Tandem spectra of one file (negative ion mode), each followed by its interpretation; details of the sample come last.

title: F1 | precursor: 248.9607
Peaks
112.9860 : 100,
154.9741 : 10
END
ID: Likely inorganic or metal-containing ion. This scan alone may not settle the call. (p = 0.78).

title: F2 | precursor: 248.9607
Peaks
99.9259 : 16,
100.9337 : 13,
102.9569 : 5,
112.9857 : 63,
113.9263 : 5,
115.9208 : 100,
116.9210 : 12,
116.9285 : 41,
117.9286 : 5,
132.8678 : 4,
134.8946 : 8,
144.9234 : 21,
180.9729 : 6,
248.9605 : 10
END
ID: Likely inorganic or metal-containing ion. (p = 0.80).

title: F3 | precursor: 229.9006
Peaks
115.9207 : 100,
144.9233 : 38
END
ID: Likely inorganic or metal-containing ion. (p = 0.80).

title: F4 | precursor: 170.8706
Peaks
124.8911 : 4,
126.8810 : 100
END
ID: Likely inorganic or metal-containing ion. (p = 0.80).

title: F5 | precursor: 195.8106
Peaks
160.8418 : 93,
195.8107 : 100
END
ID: Likely inorganic or metal-containing ion. (p = 0.80).

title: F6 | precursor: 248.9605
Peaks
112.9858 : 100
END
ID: Likely inorganic or metal-containing ion. This scan alone may not settle the call. (p = 0.78).

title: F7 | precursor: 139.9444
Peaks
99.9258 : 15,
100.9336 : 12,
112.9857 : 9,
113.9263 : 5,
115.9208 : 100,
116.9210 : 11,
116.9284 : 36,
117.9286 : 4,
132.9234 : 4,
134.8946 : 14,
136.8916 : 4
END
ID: Likely inorganic or metal-containing ion. (p = 0.80).

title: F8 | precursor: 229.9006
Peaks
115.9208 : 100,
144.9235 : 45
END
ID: Likely inorganic or metal-containing ion. (p = 0.80).

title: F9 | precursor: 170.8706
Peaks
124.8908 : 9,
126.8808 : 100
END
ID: Likely inorganic or metal-containing ion. (p = 0.80).

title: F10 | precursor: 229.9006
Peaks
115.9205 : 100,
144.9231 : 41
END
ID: Likely inorganic or metal-containing ion. (p = 0.80).

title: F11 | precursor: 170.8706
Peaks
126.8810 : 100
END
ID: Likely inorganic or metal-containing ion. This scan alone may not settle the call. (p = 0.78).

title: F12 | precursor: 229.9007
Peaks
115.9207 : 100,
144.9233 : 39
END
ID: Likely inorganic or metal-containing ion. (p = 0.80).

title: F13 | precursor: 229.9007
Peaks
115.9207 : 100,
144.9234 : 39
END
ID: Likely inorganic or metal-containing ion. (p = 0.80).

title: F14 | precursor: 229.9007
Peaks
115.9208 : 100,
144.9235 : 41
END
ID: Likely inorganic or metal-containing ion. (p = 0.80).

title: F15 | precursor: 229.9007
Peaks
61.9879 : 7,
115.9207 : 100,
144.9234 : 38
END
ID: Likely inorganic or metal-containing ion. (p = 0.80).
